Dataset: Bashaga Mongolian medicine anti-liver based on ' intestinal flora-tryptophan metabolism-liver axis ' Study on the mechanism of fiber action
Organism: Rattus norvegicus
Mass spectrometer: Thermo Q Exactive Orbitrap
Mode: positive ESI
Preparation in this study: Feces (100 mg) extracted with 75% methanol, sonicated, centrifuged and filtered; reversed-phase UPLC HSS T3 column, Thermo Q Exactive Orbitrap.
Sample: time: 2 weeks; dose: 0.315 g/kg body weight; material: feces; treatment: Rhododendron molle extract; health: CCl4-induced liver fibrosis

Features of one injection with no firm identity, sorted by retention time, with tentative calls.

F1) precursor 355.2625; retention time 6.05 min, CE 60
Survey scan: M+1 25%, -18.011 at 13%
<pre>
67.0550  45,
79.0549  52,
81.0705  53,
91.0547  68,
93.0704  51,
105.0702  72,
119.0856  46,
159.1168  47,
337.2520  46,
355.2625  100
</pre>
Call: Tentative formulas, best first: C24H35O2+, score 0.93. Assuming C24H35O2+: peaks explained: 159.1168 C12H15+, 119.0856 C9H11+, 105.0702 C8H9+, 93.0704 C7H9+, 91.0547 C7H7+, 81.0705 C6H9+, 79.0549 C6H7+, 67.0550 C5H7+.

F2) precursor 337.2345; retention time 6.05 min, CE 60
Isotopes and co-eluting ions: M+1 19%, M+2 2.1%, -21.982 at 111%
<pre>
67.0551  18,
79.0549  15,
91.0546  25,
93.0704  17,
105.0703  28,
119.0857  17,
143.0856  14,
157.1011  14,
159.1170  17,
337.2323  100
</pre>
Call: Small ions: 119.0857 C9H11+, 105.0703 C8H9+, 93.0704 C7H9+, 91.0546 C7H7+, 79.0549 C6H7+. Often a marker: 91.0546 (benzyl or tropylium); isomers are possible.

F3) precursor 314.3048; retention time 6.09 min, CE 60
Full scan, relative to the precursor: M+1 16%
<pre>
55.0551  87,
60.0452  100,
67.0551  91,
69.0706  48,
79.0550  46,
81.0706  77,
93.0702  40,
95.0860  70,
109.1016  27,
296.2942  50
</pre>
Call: Ion C19H40NO2+, likely [M+H]+ of C19H39NO2; structure open.
Fragment ions: m/z 109.1016 C8H13+; m/z 95.0860 C7H11+; m/z 93.0702 C7H9+; m/z 81.0706 C6H9+; m/z 79.0550 C6H7+; m/z 69.0706 C5H9+; m/z 67.0551 C5H7+; m/z 60.0452 C2H6NO+; m/z 55.0551 C4H7+

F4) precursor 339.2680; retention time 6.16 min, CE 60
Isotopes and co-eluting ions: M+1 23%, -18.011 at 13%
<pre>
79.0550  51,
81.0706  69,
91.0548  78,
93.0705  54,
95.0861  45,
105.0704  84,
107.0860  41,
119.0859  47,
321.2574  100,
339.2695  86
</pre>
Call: Composition C24H35O+; not identified further.
Fragment ions: m/z 339.2695 C24H35O+ (precursor); m/z 119.0859 C9H11+; m/z 107.0860 C8H11+; m/z 105.0704 C8H9+; m/z 95.0861 C7H11+; m/z 93.0705 C7H9+; m/z 91.0548 C7H7+; m/z 81.0706 C6H9+; m/z 79.0550 C6H7+

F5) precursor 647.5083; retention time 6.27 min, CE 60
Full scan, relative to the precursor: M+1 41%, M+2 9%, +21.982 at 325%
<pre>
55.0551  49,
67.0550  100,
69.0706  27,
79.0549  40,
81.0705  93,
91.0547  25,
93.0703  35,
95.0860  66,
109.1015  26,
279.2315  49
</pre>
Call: Tentative formulas, best first: C36H71O9+, score 0.70. The first would be C36H70O9 as [M+H]+. Assuming C36H71O9+: peaks explained: 109.1015 C8H13+, 95.0860 C7H11+, 93.0703 C7H9+, 91.0547 C7H7+, 81.0705 C6H9+, 79.0549 C6H7+, 69.0706 C5H9+, 67.0550 C5H7+, 55.0551 C4H7+.

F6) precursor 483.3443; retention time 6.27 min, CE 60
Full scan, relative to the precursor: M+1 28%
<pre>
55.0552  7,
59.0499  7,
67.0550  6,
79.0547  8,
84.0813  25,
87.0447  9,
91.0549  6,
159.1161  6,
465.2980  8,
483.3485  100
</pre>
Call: Small ions: 91.0549 C7H7+, 87.0447 C4H7O2+, 84.0813 C5H10N+, 79.0547 C6H7+, 67.0550 C5H7+. Often a marker: 91.0549 (benzyl or tropylium), 84.0813 (lysine or pipecolate immonium); isomers are possible.

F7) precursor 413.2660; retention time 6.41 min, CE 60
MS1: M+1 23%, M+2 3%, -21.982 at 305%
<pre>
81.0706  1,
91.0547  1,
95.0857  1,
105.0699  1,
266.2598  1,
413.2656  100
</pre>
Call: Ion C24H38NaO4+, likely [M+Na]+ of C24H38O4; structure open. Likely class: Steroids and steroid derivatives. This ion alone may not settle the call.
Fragment ions: m/z 413.2656 C24H38NaO4+ (precursor); m/z 105.0699 C8H9+; m/z 95.0857 C7H11+; m/z 91.0547 C7H7+; m/z 81.0706 C6H9+

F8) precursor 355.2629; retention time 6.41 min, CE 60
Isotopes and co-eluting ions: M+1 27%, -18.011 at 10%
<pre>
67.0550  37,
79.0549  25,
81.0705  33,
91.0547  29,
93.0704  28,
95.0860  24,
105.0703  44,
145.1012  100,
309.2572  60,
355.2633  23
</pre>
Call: [M+H-2H2O]+ of C24H38O4; best candidate, uncertain: 12-Ketolithocholic acid, CC(CCC(=O)O)C1CCC2C3CCC4CC(O)CCC4(C)C3CC(=O)C12C. Likely class: Steroids and steroid derivatives.
Fragment ions: m/z 355.2633 C24H35O2+ (precursor); m/z 145.1012 C11H13+; m/z 105.0703 C8H9+; m/z 95.0860 C7H11+; m/z 93.0704 C7H9+; m/z 91.0547 C7H7+; m/z 81.0705 C6H9+; m/z 79.0549 C6H7+; m/z 67.0550 C5H7+
Chance of each structure for C24H38O4 [M+H-2H2O]+: 0.67 12-Ketolithocholic acid, CC(CCC(=O)O)C1CCC2C3CCC4CC(O)CCC4(C)C3CC(=O)C12C; 0.33 not listed

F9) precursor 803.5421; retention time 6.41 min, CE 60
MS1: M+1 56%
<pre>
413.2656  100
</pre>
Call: Composition C48H76NaO8+; not identified further.

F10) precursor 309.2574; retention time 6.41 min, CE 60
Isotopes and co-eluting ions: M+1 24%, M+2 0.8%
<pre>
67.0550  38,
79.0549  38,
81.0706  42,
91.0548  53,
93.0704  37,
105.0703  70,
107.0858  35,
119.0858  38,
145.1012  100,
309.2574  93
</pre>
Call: Best ion formula, uncertain: C23H33+. The call may need more than this one scan.
Fragment ions: m/z 309.2574 C23H33+ (precursor); m/z 145.1012 C11H13+; m/z 119.0858 C9H11+; m/z 107.0858 C8H11+; m/z 105.0703 C8H9+; m/z 93.0704 C7H9+; m/z 91.0548 C7H7+; m/z 81.0706 C6H9+; m/z 79.0549 C6H7+; m/z 67.0550 C5H7+

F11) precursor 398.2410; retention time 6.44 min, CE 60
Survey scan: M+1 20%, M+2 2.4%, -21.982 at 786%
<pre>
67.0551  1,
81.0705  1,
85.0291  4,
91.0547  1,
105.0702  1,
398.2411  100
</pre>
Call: [M+Na]+ of C21H33N3O3; best candidate, uncertain: CC(C)(C)C(=O)Nc1cc(NC(=O)C(C)(C)C)cc(NC(=O)C(C)(C)C)c1. This ion alone may not settle the call.
Fragment ions: m/z 398.2411 C21H33N3NaO3+ (precursor); m/z 105.0702 C8H9+; m/z 91.0547 C7H7+; m/z 85.0291 C4H5O2+; m/z 81.0705 C6H9+; m/z 67.0551 C5H7+

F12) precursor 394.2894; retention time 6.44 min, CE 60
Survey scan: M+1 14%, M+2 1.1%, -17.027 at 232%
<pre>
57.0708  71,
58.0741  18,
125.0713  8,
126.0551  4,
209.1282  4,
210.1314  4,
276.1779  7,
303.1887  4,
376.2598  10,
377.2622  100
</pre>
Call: Composition C21H37N4O3+; not identified further. What was isolated is the M+1 isotope of that ion.

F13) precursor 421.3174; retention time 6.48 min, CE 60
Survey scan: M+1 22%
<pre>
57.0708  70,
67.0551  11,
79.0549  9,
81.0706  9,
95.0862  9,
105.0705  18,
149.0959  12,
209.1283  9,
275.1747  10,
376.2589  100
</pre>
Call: Small ions: 105.0705 C8H9+, 95.0862 C7H11+, 81.0706 C6H9+, 79.0549 C6H7+.

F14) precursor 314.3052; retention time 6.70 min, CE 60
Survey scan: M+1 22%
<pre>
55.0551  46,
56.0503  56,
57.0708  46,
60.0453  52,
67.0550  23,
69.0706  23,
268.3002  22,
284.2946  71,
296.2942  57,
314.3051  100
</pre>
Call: Composition C19H40NO2+; not identified further.
Fragment ions: m/z 314.3051 C19H40NO2+ (precursor); m/z 268.3002 C18H38N+; m/z 69.0706 C5H9+; m/z 67.0550 C5H7+; m/z 60.0453 C2H6NO+; m/z 57.0708 C4H9+; m/z 56.0503 C3H6N+; m/z 55.0551 C4H7+
Chance of each structure for C19H39NO2 [M+H]+: 0.10 2-amino-1-hydroxynonadecan-3-one, CCCCCCCCCCCCCCCCC(=O)C(N)CO; 0.90 not listed

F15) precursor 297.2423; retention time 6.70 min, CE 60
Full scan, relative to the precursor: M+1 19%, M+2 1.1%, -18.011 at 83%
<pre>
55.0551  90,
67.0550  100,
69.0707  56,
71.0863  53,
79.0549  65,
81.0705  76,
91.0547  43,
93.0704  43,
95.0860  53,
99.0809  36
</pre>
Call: Small ions: 99.0809 C6H11O+, 95.0860 C7H11+, 93.0704 C7H9+, 91.0547 C7H7+, 81.0705 C6H9+, 79.0549 C6H7+, 71.0863 C5H11+, 69.0707 C5H9+. Often a marker: 91.0547 (benzyl or tropylium); isomers are possible.

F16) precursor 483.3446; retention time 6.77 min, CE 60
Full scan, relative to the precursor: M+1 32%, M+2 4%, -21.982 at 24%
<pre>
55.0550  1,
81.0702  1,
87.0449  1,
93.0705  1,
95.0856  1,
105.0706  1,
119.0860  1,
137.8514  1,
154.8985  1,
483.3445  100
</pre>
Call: Ion C29H48NaO4+, likely [M+Na]+ of C29H48O4; structure open. A better scan would help confirm this.
Fragment ions: m/z 483.3445 C29H48NaO4+ (precursor); m/z 119.0860 C9H11+; m/z 105.0706 C8H9+; m/z 95.0856 C7H11+; m/z 93.0705 C7H9+; m/z 87.0449 C4H7O2+; m/z 81.0702 C6H9+; m/z 55.0550 C4H7+
Chance of each structure for C29H48O4 [M+Na]+: 0.32 Lexacalcitol, C=C1C(=CC=C2CCCC3(C)C2CCC3C(C)OCCCC(O)(CC)CC)CC(O)CC1O; 0.04 C=C1C(=CC=C2CCCC3(C)C2CCC3C(C)COCCC(O)(CC)CC)CC(O)CC1O; 0.03 C=C(COCC(O)(CCC)CCC)C1CCC2C(=CC=C3CC(O)CC(O)C3)CCCC12C; 0.03 C=C(COCCCC(O)(CC)CC)C1CCC2C(=CC=C3CC(O)CC(O)C3)CCCC12C; 0.58 not listed

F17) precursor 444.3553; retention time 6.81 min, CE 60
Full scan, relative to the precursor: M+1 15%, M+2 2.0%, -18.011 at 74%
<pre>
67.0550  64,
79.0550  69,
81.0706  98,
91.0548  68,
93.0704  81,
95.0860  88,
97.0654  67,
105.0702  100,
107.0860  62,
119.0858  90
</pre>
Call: Composition C29H47O3+; not identified further. What was isolated is the M+1 isotope of that ion.

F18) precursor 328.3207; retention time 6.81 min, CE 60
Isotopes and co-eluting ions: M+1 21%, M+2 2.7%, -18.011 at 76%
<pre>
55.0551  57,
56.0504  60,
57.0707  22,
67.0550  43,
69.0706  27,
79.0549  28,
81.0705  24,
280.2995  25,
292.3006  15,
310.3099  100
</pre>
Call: Ion C20H42NO2+, likely [M+H]+ of C20H41NO2; structure open. Likely class: Organooxygen compounds.
Fragment ions: m/z 292.3006 C20H38N+; m/z 81.0705 C6H9+; m/z 79.0549 C6H7+; m/z 69.0706 C5H9+; m/z 67.0550 C5H7+; m/z 57.0707 C4H9+; m/z 56.0504 C3H6N+; m/z 55.0551 C4H7+

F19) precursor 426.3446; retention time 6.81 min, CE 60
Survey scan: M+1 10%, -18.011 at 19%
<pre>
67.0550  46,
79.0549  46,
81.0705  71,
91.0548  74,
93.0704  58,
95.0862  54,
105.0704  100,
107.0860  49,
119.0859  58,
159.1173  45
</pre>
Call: Composition C29H45O2+; not identified further. What was isolated is the M+1 isotope of that ion.

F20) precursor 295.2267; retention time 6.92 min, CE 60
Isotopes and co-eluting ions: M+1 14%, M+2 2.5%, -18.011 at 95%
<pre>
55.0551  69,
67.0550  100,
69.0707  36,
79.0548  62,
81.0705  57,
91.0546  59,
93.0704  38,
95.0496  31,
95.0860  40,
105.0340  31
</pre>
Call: Ion C18H31O3+, likely [M+H]+ of C18H30O3; structure open.
Fragment ions: m/z 105.0340 C7H5O+; m/z 95.0860 C7H11+; m/z 95.0496 C6H7O+; m/z 93.0704 C7H9+; m/z 91.0546 C7H7+; m/z 81.0705 C6H9+; m/z 79.0548 C6H7+; m/z 69.0707 C5H9+; m/z 67.0550 C5H7+; m/z 55.0551 C4H7+

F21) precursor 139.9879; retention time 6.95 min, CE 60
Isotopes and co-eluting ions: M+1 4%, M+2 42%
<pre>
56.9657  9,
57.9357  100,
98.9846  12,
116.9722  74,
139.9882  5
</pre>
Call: Reads as inorganic or metal-containing ion.

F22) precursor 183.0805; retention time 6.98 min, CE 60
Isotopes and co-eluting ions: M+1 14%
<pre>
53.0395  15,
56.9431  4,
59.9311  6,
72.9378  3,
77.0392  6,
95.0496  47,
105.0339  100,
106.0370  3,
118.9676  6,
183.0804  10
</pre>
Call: Likely Benzophenone, O=C(c1ccccc1)c1ccccc1 (C13H10O, [M+H]+). Likely class: Benzene and substituted derivatives.
Fragment ions: m/z 183.0804 C13H11O+ (precursor); m/z 105.0339 C7H5O+ benzoyl; m/z 95.0496 C6H7O+; m/z 77.0392 C6H5+ phenyl; m/z 53.0395 C4H5+
Chance of each structure for C13H10O [M+H]+: 0.89 Benzophenone, O=C(c1ccccc1)c1ccccc1; 0.11 not listed

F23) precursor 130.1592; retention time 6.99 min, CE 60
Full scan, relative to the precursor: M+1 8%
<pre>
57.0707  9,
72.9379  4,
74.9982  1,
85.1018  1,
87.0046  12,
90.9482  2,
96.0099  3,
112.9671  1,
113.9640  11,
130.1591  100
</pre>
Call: Best ion formula, uncertain: C8H20N+.

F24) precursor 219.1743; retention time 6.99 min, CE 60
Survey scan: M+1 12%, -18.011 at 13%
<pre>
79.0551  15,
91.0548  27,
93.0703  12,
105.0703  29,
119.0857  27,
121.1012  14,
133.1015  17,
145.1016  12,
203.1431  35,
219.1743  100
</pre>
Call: Composition C15H23O+; not identified further.
Fragment ions: m/z 219.1743 C15H23O+ (precursor); m/z 203.1431 C14H19O+; m/z 145.1016 C11H13+; m/z 133.1015 C10H13+; m/z 121.1012 C9H13+; m/z 119.0857 C9H11+; m/z 105.0703 C8H9+; m/z 93.0703 C7H9+; m/z 91.0548 C7H7+; m/z 79.0551 C6H7+
Chance of each structure for C15H24O2 [M+H-H2O]+: 0.30 3,5-Di-tert-butyl-4-hydroxybenzyl alcohol, CC(C)(C)c1cc(CO)cc(C(C)(C)C)c1O; 0.70 not listed

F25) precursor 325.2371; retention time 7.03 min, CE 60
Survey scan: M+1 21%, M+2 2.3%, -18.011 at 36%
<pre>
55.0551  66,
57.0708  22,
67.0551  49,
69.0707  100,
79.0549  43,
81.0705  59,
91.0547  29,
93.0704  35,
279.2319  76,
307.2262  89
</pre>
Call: Ion C19H33O4+, likely [M+H]+ of C19H32O4; structure open.
Fragment ions: m/z 93.0704 C7H9+; m/z 91.0547 C7H7+; m/z 81.0705 C6H9+; m/z 79.0549 C6H7+; m/z 69.0707 C5H9+; m/z 67.0551 C5H7+; m/z 57.0708 C4H9+; m/z 55.0551 C4H7+

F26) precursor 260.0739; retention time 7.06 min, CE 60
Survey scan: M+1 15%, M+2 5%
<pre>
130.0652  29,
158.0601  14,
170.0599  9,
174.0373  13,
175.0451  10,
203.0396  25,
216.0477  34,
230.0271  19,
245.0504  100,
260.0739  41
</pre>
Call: Ion C14H14NO2S+, likely [M+H]+ of C14H13NO2S; structure open.

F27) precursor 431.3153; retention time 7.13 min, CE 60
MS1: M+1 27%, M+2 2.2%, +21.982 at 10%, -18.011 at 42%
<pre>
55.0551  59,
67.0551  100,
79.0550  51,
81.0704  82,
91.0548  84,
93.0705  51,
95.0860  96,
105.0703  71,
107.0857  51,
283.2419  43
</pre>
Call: Ion C27H43O4+, likely [M+H]+ of C27H42O4; structure open. Likely class: Steroids and steroid derivatives.
Fragment ions: m/z 107.0857 C8H11+; m/z 105.0703 C8H9+; m/z 95.0860 C7H11+; m/z 93.0705 C7H9+; m/z 91.0548 C7H7+; m/z 81.0704 C6H9+; m/z 79.0550 C6H7+; m/z 67.0551 C5H7+; m/z 55.0551 C4H7+

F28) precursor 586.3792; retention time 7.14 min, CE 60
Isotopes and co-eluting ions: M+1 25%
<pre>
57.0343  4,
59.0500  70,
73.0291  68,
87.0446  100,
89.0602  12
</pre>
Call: Best ion formula, uncertain: C27H56NO12+. The call may need more than this one scan.
Fragment ions: m/z 89.0602 C4H9O2+; m/z 87.0446 C4H7O2+; m/z 73.0291 C3H5O2+; m/z 59.0500 C3H7O+

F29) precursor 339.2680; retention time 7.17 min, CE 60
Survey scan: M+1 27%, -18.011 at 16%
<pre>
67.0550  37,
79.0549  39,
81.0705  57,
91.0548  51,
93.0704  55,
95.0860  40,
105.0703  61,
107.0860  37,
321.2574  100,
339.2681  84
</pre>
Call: Composition C24H35O+; not identified further.
Fragment ions: m/z 339.2681 C24H35O+ (precursor); m/z 107.0860 C8H11+; m/z 105.0703 C8H9+; m/z 95.0860 C7H11+; m/z 93.0704 C7H9+; m/z 91.0548 C7H7+; m/z 81.0705 C6H9+; m/z 79.0549 C6H7+; m/z 67.0550 C5H7+

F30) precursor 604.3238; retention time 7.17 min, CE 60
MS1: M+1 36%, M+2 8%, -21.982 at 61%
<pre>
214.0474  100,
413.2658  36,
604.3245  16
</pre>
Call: Ion C34H47NNaO7+, likely [M+Na]+ of C34H47NO7; structure open.
Fragment ions: m/z 604.3245 C34H47NNaO7+ (precursor); m/z 214.0474 C9H10O6+•
Chance of each structure for C34H47NO7 [M+Na]+: 0.20 CC(CCC(=O)O)C1CCC2C3C(O)CC4CC(OC(=O)CC5C(=O)Nc6ccccc65)CCC4(C)C3CC(O)C12C (in silico); 0.80 not listed

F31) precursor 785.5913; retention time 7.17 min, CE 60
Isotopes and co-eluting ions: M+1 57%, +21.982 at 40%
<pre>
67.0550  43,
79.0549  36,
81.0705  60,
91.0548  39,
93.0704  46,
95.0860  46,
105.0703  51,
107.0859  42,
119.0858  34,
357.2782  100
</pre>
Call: Composition C48H81O8+; not identified further. Likely class: Steroids and steroid derivatives.
Fragment ions: m/z 119.0858 C9H11+; m/z 107.0859 C8H11+; m/z 105.0703 C8H9+; m/z 95.0860 C7H11+; m/z 93.0704 C7H9+; m/z 91.0548 C7H7+; m/z 81.0705 C6H9+; m/z 79.0549 C6H7+; m/z 67.0550 C5H7+
Chance of each structure for C24H40O4 [2M+H]+: 0.30 Deoxycholic acid, CC(CCC(=O)O)C1CCC2C3CCC4CC(O)CCC4(C)C3CC(O)C12C; 0.04 ChenoDeoxyCholic acid, CC(CCC(=O)O)C1CCC2C3C(O)CC4CC(O)CCC4(C)C3CCC12C; 0.66 not listed

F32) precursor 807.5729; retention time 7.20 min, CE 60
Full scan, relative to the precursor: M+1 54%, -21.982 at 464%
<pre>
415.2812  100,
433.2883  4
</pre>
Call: Best ion formula, uncertain: C48H80NaO8+.

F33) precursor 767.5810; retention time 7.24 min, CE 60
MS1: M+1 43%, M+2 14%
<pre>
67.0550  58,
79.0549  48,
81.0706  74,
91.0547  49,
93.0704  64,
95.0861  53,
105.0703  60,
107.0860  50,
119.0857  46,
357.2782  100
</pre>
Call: Composition C48H79O7+; not identified further. This ion alone may not settle the call.
Fragment ions: m/z 119.0857 C9H11+; m/z 107.0860 C8H11+; m/z 105.0703 C8H9+; m/z 95.0861 C7H11+; m/z 93.0704 C7H9+; m/z 91.0547 C7H7+; m/z 81.0706 C6H9+; m/z 79.0549 C6H7+; m/z 67.0550 C5H7+

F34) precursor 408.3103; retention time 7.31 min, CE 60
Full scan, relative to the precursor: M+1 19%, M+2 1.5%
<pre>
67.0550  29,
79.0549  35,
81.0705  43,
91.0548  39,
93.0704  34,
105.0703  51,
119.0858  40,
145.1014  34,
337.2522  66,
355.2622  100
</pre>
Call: Ion C24H42NO4+, likely [M+NH4]+ of C24H38O4; structure open. Likely class: Steroids and steroid derivatives.
Fragment ions: m/z 145.1014 C11H13+; m/z 119.0858 C9H11+; m/z 105.0703 C8H9+; m/z 93.0704 C7H9+; m/z 91.0548 C7H7+; m/z 81.0705 C6H9+; m/z 79.0549 C6H7+; m/z 67.0550 C5H7+
Chance of each structure for C24H38O4 [M+NH4]+: 0.30 Apocholic acid, CC(CCC(=O)O)C1CCC2=C3CCC4CC(O)CCC4(C)C3CC(O)C21C; 0.15 7alpha-hydroxy-3-oxo-5beta-cholan-24-oate, CC(CCC(=O)O)C1CCC2C3C(O)CC4CC(=O)CCC4(C)C3CCC12C; 0.55 not listed
